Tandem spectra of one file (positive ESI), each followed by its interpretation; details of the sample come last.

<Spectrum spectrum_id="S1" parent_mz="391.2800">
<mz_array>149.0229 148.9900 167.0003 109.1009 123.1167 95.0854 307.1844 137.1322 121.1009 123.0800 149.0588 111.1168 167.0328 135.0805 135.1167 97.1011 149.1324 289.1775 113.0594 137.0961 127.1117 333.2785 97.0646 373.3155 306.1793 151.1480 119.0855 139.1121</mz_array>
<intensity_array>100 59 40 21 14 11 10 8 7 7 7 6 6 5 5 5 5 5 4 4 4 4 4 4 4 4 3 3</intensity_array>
<ion>"C8H5O3+" "" "" "C8H13+" "C9H15+" "C7H11+" "" "C10H17+" "C9H13+" "C8H11O+" "C9H9O2+" "C8H15+" "C8H7O4+" "C9H11O+" "C10H15+" "C7H13+" "C11H17+" "C18H25O3+" "C6H9O2+" "C9H13O+" "C8H15O+" "C22H37O2+" "C6H9O+" "" "" "" "" ""</ion>
</Spectrum>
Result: Ion formula probably C24H39O4+. A better scan would help confirm this. Retention 1259 s.

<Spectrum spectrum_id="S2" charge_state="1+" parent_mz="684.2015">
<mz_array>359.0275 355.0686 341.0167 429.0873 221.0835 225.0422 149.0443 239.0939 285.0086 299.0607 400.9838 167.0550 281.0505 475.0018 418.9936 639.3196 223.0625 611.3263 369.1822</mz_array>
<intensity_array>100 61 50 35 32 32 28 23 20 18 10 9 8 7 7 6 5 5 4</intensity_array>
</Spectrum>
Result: Likely siloxane background ion. Retention 1267 s.

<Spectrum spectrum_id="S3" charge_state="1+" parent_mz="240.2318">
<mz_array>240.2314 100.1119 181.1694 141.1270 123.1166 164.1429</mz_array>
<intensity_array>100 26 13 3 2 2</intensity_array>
<ion>"precursor" "C6H14N+" "" "C9H17O+" "C9H15+" ""</ion>
</Spectrum>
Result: Ion formula probably C15H30NO+. Retention 1268 s.

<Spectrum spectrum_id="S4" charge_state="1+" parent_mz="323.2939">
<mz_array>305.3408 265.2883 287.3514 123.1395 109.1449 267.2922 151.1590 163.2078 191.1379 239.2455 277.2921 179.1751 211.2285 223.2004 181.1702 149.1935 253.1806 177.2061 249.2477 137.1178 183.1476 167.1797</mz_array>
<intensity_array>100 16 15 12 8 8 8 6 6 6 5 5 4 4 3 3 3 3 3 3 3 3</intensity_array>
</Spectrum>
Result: Ion formula C21H39O2+; adduct and structure open. A better scan would help confirm this. Some main peaks are unassigned, so the spectrum may be mixed. Retention 1270 s.

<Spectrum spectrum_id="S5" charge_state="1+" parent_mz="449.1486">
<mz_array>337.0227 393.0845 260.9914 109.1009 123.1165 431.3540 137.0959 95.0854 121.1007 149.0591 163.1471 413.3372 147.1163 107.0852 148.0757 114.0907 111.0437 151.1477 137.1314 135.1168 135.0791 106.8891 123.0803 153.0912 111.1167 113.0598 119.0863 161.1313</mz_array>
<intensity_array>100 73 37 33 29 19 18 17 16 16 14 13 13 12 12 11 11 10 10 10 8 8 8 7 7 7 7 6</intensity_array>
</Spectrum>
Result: Precursor loses C4H8 to 393.0845. Low-mass fragments fit 151.1477 C11H19+, 147.1163 C11H15+, 135.1168 C10H15+, 123.1165 C9H15+, 121.1007 C9H13+, 119.0863 C9H11+, 111.1167 C8H15+, 109.1009 C8H13+, 107.0852 C8H11+, 95.0854 C7H11+. Retention 1277 s.

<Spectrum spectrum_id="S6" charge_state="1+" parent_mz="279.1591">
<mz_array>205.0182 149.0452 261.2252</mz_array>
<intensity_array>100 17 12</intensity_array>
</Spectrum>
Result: Ion formula C16H23O4+; adduct and structure open. A better scan would help confirm this. Some main peaks are unassigned, so the spectrum may be mixed. Retention 1282 s.

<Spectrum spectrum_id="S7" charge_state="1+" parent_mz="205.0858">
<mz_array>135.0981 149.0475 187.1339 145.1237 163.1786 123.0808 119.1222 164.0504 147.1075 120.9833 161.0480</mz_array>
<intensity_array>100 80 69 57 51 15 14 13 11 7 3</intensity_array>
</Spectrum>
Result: Ion formula C12H13O3+; adduct and structure open. A better scan would help confirm this. Some main peaks are unassigned, so the spectrum may be mixed. Retention 1287 s.

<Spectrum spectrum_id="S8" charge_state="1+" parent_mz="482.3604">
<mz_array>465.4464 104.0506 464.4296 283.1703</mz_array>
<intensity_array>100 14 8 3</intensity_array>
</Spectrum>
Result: Ion formula C24H53NO6P+; adduct and structure open. A better scan would help confirm this. Some main peaks are unassigned, so the spectrum may be mixed. Retention 1291 s.

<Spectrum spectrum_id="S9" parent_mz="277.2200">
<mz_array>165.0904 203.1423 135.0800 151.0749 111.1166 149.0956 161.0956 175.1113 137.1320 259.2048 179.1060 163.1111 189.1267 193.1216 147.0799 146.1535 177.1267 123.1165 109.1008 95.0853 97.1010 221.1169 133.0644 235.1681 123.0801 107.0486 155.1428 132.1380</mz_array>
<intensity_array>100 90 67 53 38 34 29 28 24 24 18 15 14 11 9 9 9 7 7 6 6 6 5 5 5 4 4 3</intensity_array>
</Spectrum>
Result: No confident match or formula. Retention 1292 s.

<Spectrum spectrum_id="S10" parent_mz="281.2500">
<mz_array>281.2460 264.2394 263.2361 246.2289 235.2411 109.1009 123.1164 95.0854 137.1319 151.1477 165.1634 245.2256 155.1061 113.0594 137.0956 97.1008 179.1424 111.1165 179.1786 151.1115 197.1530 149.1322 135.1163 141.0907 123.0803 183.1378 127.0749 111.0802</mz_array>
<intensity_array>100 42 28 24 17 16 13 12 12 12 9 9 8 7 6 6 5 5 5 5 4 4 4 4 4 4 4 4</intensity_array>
<ion>"precursor" "" "C18H31O+" "" "C17H31+" "C8H13+" "C9H15+" "C7H11+" "C10H17+" "C11H19+" "C12H21+" "C18H29+" "C9H15O2+" "C6H9O2+" "C9H13O+" "C7H13+" "C12H19O+" "C8H15+" "C13H23+" "C10H15O+" "C12H21O2+" "C11H17+" "C10H15+" "C8H13O2+" "C8H11O+" "C11H19O2+" "C7H11O2+" "C7H11O+"</ion>
</Spectrum>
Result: Ion formula C18H33O2+; adduct and structure open. Retention 1298 s.

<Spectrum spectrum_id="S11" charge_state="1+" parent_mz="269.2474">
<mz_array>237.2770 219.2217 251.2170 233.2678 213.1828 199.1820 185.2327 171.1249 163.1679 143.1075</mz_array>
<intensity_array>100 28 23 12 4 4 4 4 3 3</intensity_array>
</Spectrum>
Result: Ion formula probably C17H33O2+. Some main peaks are unassigned, so the spectrum may be mixed. Retention 1302 s.

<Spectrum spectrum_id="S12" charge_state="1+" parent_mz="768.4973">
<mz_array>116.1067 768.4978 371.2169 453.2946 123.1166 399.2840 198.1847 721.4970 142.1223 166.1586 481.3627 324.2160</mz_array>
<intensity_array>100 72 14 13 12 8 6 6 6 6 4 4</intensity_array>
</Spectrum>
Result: Low-mass fragments fit 166.1586 C11H20N+, 123.1166 C9H15+. Retention 1307 s.

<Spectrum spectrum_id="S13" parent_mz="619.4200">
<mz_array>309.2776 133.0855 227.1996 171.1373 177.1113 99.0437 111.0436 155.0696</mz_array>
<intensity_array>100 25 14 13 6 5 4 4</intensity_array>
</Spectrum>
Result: Tentative formulas, best first: C36H59O8+, score 0.30. Retention 1312 s.

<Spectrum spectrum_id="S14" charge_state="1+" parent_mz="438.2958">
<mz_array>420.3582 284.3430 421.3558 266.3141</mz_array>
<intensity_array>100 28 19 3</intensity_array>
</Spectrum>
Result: Ion formula C21H45NO6P+; adduct and structure open. A better scan would help confirm this. Some main peaks are unassigned, so the spectrum may be mixed. Retention 1315 s.

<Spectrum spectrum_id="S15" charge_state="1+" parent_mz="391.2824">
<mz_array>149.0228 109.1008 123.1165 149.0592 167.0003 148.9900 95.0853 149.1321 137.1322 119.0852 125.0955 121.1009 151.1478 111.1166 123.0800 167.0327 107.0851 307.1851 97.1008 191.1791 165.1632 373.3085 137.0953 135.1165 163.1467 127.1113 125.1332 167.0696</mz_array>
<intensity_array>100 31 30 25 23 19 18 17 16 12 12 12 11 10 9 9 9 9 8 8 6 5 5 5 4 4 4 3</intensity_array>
<ion>"C8H5O3+" "C8H13+" "C9H15+" "C9H9O2+" "" "" "C7H11+" "C11H17+" "C10H17+" "C9H11+" "C8H13O+" "C9H13+" "C11H19+" "C8H15+" "C8H11O+" "C8H7O4+" "C8H11+" "" "C7H13+" "C14H23+" "C12H21+" "" "C9H13O+" "C10H15+" "C12H19+" "C8H15O+" "" ""</ion>
</Spectrum>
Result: Ion formula probably C24H39O4+. Retention 1318 s.

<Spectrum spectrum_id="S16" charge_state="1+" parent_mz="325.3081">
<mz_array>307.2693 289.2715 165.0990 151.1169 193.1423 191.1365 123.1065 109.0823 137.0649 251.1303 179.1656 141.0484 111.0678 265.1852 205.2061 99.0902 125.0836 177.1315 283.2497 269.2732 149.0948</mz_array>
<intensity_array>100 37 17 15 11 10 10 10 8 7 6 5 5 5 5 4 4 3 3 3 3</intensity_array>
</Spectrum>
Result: Ion formula C21H41O2+; adduct and structure open. A better scan would help confirm this. Some main peaks are unassigned, so the spectrum may be mixed. Retention 1332 s.

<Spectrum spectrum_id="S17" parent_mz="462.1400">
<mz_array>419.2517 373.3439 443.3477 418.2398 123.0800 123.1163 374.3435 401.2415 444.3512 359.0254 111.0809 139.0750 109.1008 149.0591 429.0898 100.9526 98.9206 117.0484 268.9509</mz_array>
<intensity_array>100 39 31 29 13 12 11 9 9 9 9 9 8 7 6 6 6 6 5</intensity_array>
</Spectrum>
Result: Low-mass fragments fit 123.1163 C9H15+, 109.1008 C8H13+. Retention 1341 s.

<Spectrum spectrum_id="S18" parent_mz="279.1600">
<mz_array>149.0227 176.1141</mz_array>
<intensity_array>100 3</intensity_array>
<ion>"C8H5O3+" ""</ion>
</Spectrum>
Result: Tentatively Dibutyl phthalate, CCCCOC(=O)c1ccccc1C(=O)OCCCC or a related isomer (C16H22O4, [M+H]+). Retention 1348 s.
Candidates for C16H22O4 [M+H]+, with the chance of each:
  Dibutyl phthalate, CCCCOC(=O)c1ccccc1C(=O)OCCCC, p=51%
  Diisobutyl phthalate, CC(C)COC(=O)c1ccccc1C(=O)OCC(C)C, p=7%
  MEHP, CCCCC(CC)COC(=O)c1ccccc1C(=O)O, p=5%
  not listed, p=37%

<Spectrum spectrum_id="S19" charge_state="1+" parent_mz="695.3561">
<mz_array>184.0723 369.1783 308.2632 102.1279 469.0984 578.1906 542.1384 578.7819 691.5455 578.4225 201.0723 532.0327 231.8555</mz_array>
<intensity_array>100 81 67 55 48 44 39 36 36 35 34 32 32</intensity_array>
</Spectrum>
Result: Ion formula probably C35H57N2O8P2+. Another ion of the same compound would help confirm this. Retention 1378 s.

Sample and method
Organism: Homo sapiens
Acquired on: LTQ Orbitrap Velos
Study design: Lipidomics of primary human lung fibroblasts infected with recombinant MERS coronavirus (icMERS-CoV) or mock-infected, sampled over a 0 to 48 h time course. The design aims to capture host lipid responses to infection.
Time: 36 h
Treatment: icMERS-CoV infection
Method: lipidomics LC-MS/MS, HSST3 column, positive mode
Material: primary lung fibroblasts
Study: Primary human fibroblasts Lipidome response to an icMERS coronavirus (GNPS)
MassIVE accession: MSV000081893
